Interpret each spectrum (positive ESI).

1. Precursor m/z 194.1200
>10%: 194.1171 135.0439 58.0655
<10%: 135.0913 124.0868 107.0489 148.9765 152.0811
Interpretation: Likely formula C11H15NO2 ([M+H]+, ion C11H16NO2+). (p = 0.86). It comes off at 11.8 min.
Annotated peaks: m/z 58.0655 C3H8N+; m/z 107.0489 C7H7O+ (C4H9NO lost); m/z 135.0439 C8H7O2+ (C3H9N lost); m/z 194.1171 C11H16NO2+ (precursor)

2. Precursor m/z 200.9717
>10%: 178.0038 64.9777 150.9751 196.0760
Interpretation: Likely inorganic or metal-containing ion. This scan alone may not settle the call. (p = 0.78). It comes off at 11.8 min.

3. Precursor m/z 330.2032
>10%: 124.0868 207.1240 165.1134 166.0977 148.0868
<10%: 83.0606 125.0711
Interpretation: Ranked ion formulas (unconfirmed): C16H24N7O+ 0.16. By mass alone: 166.0977 C8H12N3O+, 165.1134 C8H13N4+, 124.0868 C6H10N3+, 83.0606 C4H7N2+. It comes off at 11.8 min.

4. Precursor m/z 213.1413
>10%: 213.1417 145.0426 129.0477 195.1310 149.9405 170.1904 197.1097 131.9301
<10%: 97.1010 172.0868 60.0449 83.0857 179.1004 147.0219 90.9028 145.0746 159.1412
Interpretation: Mass differences fit H2O to 195.1310. By mass alone: 97.1010 C7H13+, 83.0857 C6H11+. It comes off at 11.8 min.

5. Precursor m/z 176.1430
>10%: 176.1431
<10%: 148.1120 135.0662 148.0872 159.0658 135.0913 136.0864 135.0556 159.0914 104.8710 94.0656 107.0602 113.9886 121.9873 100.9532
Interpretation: Ion formula C12H18N+; adduct and structure open. This scan alone may not settle the call. It comes off at 11.8 min.

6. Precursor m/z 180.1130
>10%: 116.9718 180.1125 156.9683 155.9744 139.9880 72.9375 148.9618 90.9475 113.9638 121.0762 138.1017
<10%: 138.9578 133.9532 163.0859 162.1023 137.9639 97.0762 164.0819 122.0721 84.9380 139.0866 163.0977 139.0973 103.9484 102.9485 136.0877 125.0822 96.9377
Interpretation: Best ion formula, uncertain: C9H14N3O+. This scan alone may not settle the call. Some main peaks are unassigned, so the spectrum may be mixed. It comes off at 11.8 min.

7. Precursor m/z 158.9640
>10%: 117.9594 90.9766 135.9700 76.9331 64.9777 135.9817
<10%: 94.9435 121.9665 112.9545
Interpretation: Likely inorganic or metal-containing ion. (p = 0.80). It comes off at 11.8 min.

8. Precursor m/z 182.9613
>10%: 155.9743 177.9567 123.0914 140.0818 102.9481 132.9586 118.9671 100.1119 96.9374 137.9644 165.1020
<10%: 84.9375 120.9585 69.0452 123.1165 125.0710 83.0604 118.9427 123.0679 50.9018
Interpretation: Likely inorganic or metal-containing ion. (p = 0.80). It comes off at 11.8 min.

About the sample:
Sample origin: Mus musculus
Instrument: Q Exactive
Preparation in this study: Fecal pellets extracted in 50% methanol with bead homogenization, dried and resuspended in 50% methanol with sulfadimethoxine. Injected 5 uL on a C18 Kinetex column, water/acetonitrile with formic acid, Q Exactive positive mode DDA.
Social defeat: SHC
Latitude and longitude as deposited: 40.10 N, 107.25 W
Material: feces
Strain: C57BL/6N
Treatment: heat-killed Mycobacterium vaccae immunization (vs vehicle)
Setting: normal light:dark cycle
Time: day -1
Method: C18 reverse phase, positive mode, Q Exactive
Dataset: ONR Primary - Stool
Keywords: GNPS, stool, sleep, metabolomics
Accession: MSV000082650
